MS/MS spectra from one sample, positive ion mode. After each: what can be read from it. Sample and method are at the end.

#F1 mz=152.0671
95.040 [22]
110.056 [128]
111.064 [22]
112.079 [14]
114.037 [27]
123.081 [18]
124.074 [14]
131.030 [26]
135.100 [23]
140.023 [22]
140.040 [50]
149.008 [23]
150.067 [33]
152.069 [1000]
Neutral losses: C2H2O to 110.056. Fragments with one fitting formula: 111.064 C4H7N4+. RT = 58 s

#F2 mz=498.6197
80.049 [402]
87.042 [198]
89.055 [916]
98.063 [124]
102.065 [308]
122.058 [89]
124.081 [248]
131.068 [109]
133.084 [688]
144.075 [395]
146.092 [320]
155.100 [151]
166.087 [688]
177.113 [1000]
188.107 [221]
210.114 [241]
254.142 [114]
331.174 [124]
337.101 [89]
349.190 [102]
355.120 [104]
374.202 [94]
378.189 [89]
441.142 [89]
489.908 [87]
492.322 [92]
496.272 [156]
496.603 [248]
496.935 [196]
Fragments with one fitting formula: 144.075 C5H10N3O2+, 87.042 C4H7O2+, 80.049 C5H6N+. RT = 186 s

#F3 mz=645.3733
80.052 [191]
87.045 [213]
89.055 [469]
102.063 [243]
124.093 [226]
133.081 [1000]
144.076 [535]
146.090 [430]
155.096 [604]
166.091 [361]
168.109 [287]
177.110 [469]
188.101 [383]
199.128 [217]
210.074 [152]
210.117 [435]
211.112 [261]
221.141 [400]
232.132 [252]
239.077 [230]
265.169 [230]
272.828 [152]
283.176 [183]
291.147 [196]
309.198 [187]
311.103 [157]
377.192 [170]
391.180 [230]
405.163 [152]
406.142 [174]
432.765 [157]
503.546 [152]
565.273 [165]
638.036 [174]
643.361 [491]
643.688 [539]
Fragments with one fitting formula: 146.090 C5H12N3O2+, 87.045 C4H7O2+. RT = 193 s

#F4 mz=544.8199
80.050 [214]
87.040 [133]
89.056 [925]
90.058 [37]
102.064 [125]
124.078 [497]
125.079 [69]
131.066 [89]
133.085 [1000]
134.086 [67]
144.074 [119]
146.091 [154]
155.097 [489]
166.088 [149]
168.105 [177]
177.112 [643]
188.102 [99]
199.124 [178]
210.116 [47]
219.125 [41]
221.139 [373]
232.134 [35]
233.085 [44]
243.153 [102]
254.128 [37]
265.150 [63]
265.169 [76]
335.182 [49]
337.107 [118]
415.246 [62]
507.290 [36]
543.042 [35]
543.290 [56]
Fragments with one fitting formula: 102.064 C3H8N3O+, 80.050 C5H6N+. RT = 196 s

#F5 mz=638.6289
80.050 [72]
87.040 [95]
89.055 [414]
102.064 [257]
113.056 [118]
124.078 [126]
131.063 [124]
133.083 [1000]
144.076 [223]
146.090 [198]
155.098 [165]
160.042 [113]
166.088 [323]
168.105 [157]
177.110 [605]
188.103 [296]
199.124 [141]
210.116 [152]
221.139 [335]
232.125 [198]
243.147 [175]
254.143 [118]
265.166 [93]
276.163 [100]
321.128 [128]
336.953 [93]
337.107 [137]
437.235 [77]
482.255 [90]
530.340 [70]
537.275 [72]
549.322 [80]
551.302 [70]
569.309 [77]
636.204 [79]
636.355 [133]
Fragments with one fitting formula: 146.090 C5H12N3O2+, 102.064 C3H8N3O+, 80.050 C5H6N+. RT = 199 s

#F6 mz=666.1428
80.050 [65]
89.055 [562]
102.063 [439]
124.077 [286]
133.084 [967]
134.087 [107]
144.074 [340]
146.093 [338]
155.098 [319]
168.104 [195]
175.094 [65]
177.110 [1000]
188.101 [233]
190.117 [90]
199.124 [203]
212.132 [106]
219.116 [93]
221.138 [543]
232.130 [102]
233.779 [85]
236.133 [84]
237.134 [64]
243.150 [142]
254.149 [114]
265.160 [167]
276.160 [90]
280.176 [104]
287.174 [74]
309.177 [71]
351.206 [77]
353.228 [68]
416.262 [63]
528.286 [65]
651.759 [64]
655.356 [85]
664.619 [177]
Fragments with one fitting formula: 144.074 C5H10N3O2+, 80.050 C5H6N+. RT = 200 s

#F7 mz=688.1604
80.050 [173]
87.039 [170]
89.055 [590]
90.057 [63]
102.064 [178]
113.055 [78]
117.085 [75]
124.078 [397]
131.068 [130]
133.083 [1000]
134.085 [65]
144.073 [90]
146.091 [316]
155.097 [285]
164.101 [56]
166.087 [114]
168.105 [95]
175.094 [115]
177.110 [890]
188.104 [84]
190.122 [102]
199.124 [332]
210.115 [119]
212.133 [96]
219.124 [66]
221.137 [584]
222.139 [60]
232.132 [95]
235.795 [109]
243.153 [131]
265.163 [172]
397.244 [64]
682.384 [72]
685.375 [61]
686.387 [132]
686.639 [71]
Fragments with one fitting formula: 102.064 C3H8N3O+, 80.050 C5H6N+. RT = 200 s

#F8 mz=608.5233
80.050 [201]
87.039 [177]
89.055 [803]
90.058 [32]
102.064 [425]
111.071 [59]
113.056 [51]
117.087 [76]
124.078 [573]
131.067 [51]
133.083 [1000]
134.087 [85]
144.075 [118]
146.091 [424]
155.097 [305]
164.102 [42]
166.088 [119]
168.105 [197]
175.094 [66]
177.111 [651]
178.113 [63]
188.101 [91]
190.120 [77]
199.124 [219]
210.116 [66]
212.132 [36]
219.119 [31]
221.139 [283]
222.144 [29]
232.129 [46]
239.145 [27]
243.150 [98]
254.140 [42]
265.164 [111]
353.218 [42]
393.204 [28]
Fragments with one fitting formula: 102.064 C3H8N3O+, 80.050 C5H6N+. RT = 206 s

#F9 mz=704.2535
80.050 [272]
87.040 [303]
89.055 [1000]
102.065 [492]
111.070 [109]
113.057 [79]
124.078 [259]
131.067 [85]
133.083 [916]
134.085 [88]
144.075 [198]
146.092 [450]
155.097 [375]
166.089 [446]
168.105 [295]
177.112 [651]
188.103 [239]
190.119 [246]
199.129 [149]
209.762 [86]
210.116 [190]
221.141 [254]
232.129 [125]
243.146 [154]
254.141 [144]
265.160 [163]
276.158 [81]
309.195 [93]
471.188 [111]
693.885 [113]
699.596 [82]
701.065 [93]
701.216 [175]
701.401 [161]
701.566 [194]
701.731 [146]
Fragments with one fitting formula: 144.075 C5H10N3O2+, 80.050 C5H6N+. RT = 208 s

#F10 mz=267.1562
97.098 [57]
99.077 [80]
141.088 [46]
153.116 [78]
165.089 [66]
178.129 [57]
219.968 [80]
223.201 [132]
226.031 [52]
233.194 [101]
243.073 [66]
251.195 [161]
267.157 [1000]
Composition C13H24NaO4+; not identified further. This ion alone may not settle the call. RT = 260 s

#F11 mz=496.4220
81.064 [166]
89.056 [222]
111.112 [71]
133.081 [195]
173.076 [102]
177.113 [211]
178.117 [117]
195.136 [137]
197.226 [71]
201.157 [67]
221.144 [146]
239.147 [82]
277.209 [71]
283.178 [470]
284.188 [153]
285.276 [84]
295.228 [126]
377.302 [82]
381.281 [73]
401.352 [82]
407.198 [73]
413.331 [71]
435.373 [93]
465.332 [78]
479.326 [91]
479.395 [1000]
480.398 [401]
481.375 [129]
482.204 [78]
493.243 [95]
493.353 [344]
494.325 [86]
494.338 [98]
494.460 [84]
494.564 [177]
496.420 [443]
Tentative composition C26H58NO7+. RT = 320 s

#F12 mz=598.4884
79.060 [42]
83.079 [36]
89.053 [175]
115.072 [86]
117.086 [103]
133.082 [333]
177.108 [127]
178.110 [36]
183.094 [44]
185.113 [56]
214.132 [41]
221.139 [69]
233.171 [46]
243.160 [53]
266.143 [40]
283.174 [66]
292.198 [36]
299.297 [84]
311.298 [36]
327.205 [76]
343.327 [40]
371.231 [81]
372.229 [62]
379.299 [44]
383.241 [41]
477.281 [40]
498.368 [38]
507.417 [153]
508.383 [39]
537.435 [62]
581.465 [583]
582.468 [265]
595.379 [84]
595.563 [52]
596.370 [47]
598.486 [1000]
Tentative composition C31H68NO9+. A better scan would help confirm this. RT = 329 s

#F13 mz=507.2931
121.037 [22]
152.115 [34]
153.001 [28]
165.088 [57]
191.106 [25]
215.141 [28]
241.198 [25]
243.135 [21]
254.067 [25]
256.059 [19]
288.075 [36]
289.138 [20]
291.126 [35]
333.167 [17]
337.097 [29]
353.241 [24]
365.237 [30]
366.154 [22]
375.207 [25]
387.001 [21]
417.402 [29]
421.327 [27]
423.146 [25]
427.340 [1000] <C23H48NaO5+ loss of SO3>
428.343 [311]
429.344 [65]
429.382 [20]
438.995 [17]
440.319 [19]
449.154 [19]
456.291 [23]
496.345 [21]
504.357 [51]
505.315 [18]
505.358 [34]
505.437 [31]
[M+Na]+ of C23H48O8S; a weak lead is CCCCCCCCCCCCCCCOCCOCCOCCOCCOS(=O)(=O)O or something close to it. Confidence 0.62. RT = 370 s.
Ranked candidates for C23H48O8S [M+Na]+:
  CCCCCCCCCCCCCCCOCCOCCOCCOCCOS(=O)(=O)O: 62%
  other: 38%

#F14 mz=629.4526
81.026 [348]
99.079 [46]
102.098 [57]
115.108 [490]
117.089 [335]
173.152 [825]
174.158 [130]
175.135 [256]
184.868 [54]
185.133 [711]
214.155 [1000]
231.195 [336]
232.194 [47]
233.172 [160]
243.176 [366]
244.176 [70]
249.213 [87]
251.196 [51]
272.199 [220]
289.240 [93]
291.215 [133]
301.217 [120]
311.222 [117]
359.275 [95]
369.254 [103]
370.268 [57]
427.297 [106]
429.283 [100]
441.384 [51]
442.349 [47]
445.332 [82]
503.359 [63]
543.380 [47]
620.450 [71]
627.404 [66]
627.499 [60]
Formula candidates: C37H61N2O6+, score 0.08. Fragments with one fitting formula: 174.158 C8H20N3O+. RT = 386 s

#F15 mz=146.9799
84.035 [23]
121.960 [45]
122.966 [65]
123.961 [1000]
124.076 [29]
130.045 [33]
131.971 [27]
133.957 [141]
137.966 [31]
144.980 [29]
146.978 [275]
Likely inorganic or metal-containing ion. Confidence 0.80. RT = 441 s

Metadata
Species: Homo sapiens
Mass spectrometer: maXis
Clinical group: healthy
Material: skin
Title: DrugMetabolism
MassIVE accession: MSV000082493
